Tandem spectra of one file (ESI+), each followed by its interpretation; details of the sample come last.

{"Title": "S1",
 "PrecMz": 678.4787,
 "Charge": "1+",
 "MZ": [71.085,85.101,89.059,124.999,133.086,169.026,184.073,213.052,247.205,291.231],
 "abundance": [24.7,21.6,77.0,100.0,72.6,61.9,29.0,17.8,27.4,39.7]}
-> Ion formula probably C35H68NO11+. Confidence 0.77. RT = 9.9 min.
Fragment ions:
  71.085 = C5H11+
  85.101 = C6H13+
  89.059 = C4H9O2+
  133.086 = C6H13O3+
  184.073 = C9H12O4+•
  247.205 = C17H27O+
  291.231 = C19H31O2+

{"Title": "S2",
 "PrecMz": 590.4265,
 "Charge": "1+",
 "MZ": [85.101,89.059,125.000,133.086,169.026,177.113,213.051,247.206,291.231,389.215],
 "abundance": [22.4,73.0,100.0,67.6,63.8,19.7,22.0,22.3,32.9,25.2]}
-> Composition C31H60NO9+; not identified further. Class: Phenol ethers. Confidence 0.96. RT = 9.9 min.
Fragment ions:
  85.101 = C6H13+
  247.206 = C17H27O+
  291.231 = C19H31O2+
  389.215 = C19H33O8+

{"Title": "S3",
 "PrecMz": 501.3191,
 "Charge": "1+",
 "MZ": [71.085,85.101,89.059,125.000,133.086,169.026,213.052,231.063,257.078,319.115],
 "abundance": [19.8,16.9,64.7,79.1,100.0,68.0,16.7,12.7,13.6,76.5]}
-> [M+H]+ of C23H49O9P; a weak lead is CCCCCCCCCCCCCOCCOCCOCCOCCOCCOP(=O)(O)O or something close to it. Class: Organic phosphoric acids and derivatives. Confidence 0.51. RT = 9.9 min.
Fragment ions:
  71.085 = C5H11+
  85.101 = C6H13+
  89.059 = C4H9O2+
  125.000 = C2H6O4P+
  133.086 = C6H13O3+
  169.026 = C4H10O5P+
  213.052 = C6H14O6P+
  231.063 = C6H16O7P+
  257.078 = C8H18O7P+
  319.115 = C10H24O9P+
Ranked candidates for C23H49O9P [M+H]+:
  CCCCCCCCCCCCCOCCOCCOCCOCCOCCOP(=O)(O)O, p=0.21
  none of these, p=0.79

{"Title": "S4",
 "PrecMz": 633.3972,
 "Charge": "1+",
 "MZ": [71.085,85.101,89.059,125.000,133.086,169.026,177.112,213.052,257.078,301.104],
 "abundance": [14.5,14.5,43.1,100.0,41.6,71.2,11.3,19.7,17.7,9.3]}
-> By mass alone: 133.086 C6H13O3+, 89.059 C4H9O2+, 85.101 C6H13+, 71.085 C5H11+. Commonly read as 133.086 (polyethylene glycol unit), 89.059 (polyethylene glycol unit), though other structures fit. Ranked ion formulas (unconfirmed): C34H58NaO9+, score 0.30. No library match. RT = 10.0 min

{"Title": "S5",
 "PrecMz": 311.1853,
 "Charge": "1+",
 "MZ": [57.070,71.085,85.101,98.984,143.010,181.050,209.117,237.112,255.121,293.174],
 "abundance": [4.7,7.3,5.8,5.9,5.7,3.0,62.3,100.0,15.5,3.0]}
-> Ion C17H27O5+, likely [M+H]+ of C17H26O5; structure open. Confidence 0.80. RT = 10.0 min.
Fragment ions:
  57.070 = C4H9+
  71.085 = C5H11+
  85.101 = C6H13+
  209.117 = C12H17O3+
  237.112 = C13H17O4+ (loss of C4H10O)

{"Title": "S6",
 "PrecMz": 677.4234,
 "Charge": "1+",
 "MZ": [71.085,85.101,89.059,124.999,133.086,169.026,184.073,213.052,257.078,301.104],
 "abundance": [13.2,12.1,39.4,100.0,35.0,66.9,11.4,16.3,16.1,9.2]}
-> [M+H]+ of C31H65O13P; a weak lead is CCCCCCCCCCCCCOCCOCCOCCOCCOCCOCCOCCOCCOCCOP(=O)(O)O or something close to it. Class: Organic phosphoric acids and derivatives. Confidence 0.66. RT = 10.0 min.
Fragment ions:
  71.085 = C5H11+
  85.101 = C6H13+
  89.059 = C4H9O2+
  124.999 = C2H6O4P+
  133.086 = C6H13O3+
  169.026 = C4H10O5P+
  184.073 = C9H12O4+•
  213.052 = C6H14O6P+
  257.078 = C8H18O7P+
  301.104 = C10H22O8P+
Ranked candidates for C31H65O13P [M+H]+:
  CCCCCCCCCCCCCOCCOCCOCCOCCOCCOCCOCCOCCOCCOP(=O)(O)O, p=0.66
  none of these, p=0.34

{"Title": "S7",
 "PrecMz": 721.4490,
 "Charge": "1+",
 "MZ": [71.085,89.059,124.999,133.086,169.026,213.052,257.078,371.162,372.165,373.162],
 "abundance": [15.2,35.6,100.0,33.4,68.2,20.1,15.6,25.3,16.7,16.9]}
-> By mass alone: 133.086 C6H13O3+, 89.059 C4H9O2+, 71.085 C5H11+. Commonly read as 133.086 (polyethylene glycol unit), 89.059 (polyethylene glycol unit), though other structures fit. No confident formula. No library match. RT = 10.0 min

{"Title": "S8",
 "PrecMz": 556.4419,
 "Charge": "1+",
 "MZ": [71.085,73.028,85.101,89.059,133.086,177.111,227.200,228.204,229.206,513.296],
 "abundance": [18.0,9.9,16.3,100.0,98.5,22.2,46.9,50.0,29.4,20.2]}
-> [M+NH4]+ of C28H58O9; a weak lead is Octaethylene glycol monododecyl ether, CCCCCCCCCCCCOCCOCCOCCOCCOCCOCCOCCOCCO or something close to it. Class: Organooxygen compounds. Confidence 0.69. RT = 10.1 min.
Fragment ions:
  71.085 = C5H11+
  73.028 = C3H5O2+
  85.101 = C6H13+
  89.059 = C4H9O2+
  133.086 = C6H13O3+
  177.111 = C8H17O4+
  227.200 = C14H27O2+
Ranked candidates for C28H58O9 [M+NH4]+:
  Octaethylene glycol monododecyl ether, CCCCCCCCCCCCOCCOCCOCCOCCOCCOCCOCCOCCO, p=0.69
  CC(C)CC(C)CC(CC(C)C)OCCOCCOCCOCCOCCOCCOCCOCCO, p=0.05
  none of these, p=0.26

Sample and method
Source given for the study: environmental samples
Acquired on: LTQ Orbitrap Elite
Sample: material: seawater or river water, PPL solid-phase extract
Dataset: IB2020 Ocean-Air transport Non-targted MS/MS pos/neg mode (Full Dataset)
